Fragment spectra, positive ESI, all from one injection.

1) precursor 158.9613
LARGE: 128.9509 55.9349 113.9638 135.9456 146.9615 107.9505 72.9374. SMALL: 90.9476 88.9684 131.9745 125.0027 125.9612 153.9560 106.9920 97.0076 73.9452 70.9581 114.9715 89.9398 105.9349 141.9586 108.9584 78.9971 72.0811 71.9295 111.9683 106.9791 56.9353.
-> Reads as inorganic or metal-containing ion. Retention 9.2 min.

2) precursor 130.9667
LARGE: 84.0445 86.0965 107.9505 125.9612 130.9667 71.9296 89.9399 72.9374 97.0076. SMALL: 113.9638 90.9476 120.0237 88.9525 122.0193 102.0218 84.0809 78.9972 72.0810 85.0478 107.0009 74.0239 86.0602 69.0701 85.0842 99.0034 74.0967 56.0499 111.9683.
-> Likely iron adduct ion: FeC2H5NO2+. Retention 9.2 min.

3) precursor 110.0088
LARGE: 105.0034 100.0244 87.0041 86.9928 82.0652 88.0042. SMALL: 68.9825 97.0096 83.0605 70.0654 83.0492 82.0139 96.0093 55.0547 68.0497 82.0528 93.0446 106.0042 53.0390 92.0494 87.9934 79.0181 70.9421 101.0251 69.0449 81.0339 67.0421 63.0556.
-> Likely magnesium adduct ion: MgC3H4NO2+. Retention 9.2 min.

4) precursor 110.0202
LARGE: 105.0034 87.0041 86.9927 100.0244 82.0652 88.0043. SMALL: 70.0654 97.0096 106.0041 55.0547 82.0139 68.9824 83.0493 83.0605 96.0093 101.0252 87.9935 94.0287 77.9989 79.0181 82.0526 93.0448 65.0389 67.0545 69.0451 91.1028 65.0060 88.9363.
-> Likely magnesium adduct ion: MgC2H4N3O+. Retention 9.2 min.

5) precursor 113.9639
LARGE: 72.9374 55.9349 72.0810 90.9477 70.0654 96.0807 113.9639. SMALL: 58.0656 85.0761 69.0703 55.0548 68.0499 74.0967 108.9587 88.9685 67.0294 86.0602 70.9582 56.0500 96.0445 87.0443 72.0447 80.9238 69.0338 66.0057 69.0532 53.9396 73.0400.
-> Likely iron adduct ion: FeC2H4NO+. This scan alone may not settle the call. Retention 9.2 min.

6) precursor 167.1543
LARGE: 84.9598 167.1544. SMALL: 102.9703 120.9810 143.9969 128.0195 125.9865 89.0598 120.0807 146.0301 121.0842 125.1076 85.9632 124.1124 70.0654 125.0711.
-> Tentative composition C10H19N2+. The call may need more than this one scan. Some main peaks are unassigned, so the spectrum may be mixed. Retention 9.4 min.

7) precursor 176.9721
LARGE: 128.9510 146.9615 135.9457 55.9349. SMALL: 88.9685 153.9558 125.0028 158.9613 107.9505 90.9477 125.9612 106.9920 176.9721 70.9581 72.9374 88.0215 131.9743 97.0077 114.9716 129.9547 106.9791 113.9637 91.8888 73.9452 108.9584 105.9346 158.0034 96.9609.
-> Reads as inorganic or metal-containing ion. Retention 9.4 min.

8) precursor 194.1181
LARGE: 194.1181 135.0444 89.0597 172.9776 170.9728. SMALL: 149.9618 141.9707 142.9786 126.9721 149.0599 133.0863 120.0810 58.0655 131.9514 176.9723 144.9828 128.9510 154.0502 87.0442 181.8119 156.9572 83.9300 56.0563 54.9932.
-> Tentative composition C11H16NO2+. The call may need more than this one scan. Retention 9.4 min.

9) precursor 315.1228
LARGE: 149.0599 [C9H9O2+]. SMALL: 105.0336 [C7H5O+] 150.0633 312.0411 106.0367 289.9142 157.9149 254.0980 112.9499 156.0557 280.7531 96.9214 56.9706.
-> Tentative composition C18H19O5+. Another ion of the same compound would help confirm this. Retention 9.4 min.

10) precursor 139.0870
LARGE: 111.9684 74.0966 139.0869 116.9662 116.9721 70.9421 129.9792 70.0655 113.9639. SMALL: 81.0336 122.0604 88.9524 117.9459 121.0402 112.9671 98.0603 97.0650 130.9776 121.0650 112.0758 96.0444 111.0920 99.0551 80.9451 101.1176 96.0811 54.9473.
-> Tentative composition C7H11N2O+. The call may need more than this one scan. Some main peaks are unassigned, so the spectrum may be mixed. Retention 9.5 min.

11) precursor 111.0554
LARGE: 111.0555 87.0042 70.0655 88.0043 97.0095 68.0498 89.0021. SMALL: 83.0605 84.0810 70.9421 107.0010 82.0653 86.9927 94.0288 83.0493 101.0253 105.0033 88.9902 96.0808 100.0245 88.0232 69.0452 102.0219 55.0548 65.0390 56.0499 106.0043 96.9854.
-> Composition C5H7N2O+; not identified further. This scan alone may not settle the call. Retention 9.5 min.

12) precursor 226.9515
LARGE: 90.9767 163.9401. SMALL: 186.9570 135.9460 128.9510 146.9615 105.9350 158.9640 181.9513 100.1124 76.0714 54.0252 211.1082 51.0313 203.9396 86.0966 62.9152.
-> Reads as inorganic or metal-containing ion. Retention 9.5 min.

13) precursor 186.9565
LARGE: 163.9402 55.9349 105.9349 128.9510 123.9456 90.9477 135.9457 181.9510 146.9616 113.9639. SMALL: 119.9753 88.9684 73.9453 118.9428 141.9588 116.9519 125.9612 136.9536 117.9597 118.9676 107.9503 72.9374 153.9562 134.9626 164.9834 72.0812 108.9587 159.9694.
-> Reads as inorganic or metal-containing ion. Retention 9.5 min.

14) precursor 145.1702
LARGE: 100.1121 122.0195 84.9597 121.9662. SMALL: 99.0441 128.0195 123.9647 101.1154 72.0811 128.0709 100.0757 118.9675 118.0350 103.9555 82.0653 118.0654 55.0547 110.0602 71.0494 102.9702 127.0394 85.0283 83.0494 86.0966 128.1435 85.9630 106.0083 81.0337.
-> Likely formula C8H20N2 ([M+H]+, ion C8H21N2+). Some main peaks are unassigned, so the spectrum may be mixed. Retention 9.5 min.

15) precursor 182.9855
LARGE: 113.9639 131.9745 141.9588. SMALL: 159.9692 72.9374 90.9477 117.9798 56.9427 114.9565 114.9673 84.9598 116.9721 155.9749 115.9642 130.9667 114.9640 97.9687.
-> Reads as inorganic or metal-containing ion. Retention 9.6 min.

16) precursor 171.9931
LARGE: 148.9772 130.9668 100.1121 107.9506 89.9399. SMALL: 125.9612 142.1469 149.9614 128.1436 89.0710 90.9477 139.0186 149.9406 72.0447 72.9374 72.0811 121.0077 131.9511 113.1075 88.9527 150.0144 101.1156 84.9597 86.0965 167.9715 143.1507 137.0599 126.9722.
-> Reads as inorganic or metal-containing ion. Retention 9.6 min.

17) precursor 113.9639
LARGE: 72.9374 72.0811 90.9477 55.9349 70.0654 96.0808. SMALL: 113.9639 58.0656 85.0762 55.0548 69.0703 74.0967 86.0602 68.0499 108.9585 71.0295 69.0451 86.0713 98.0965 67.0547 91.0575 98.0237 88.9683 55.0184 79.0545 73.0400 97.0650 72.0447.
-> Not annotated. Retention 9.8 min.

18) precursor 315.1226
LARGE: 149.0599 [C9H9O2+]. SMALL: 105.0336 [C7H5O+] 150.0634 92.0680 110.9415 78.9101.
-> Likely Diethylene glycol dibenzoate, O=C(OCCOCCOC(=O)c1ccccc1)c1ccccc1 or a close isomer (C18H18O5, [M+H]+). Retention 9.8 min.
Chance of each structure for C18H18O5 [M+H]+: Diethylene glycol dibenzoate, O=C(OCCOCCOC(=O)c1ccccc1)c1ccccc1 (42%); other (58%)

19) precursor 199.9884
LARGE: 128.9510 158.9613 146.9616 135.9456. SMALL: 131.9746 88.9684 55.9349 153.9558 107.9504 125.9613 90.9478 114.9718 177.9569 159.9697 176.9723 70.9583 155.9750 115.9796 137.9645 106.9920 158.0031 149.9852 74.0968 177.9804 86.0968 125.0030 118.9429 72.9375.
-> Reads as inorganic or metal-containing ion. Retention 9.8 min.

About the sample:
Organism: Homo sapiens
Acquired on: Q Exactive
Preparation in this study: Swab extracts dissolved in methanol:water (50:50); 5 ul injection; Q Exactive Thermo mass spectrometer, LC-MS/MS.
Study design: Pilot test of skin swab samples from people analysed by untargeted LC-MS/MS.
This injection: extract: methanol:water (50:50); material: skin swab; method: Q Exactive, LC-MS/MS
Title: CMI Loreal pilot swab samples test
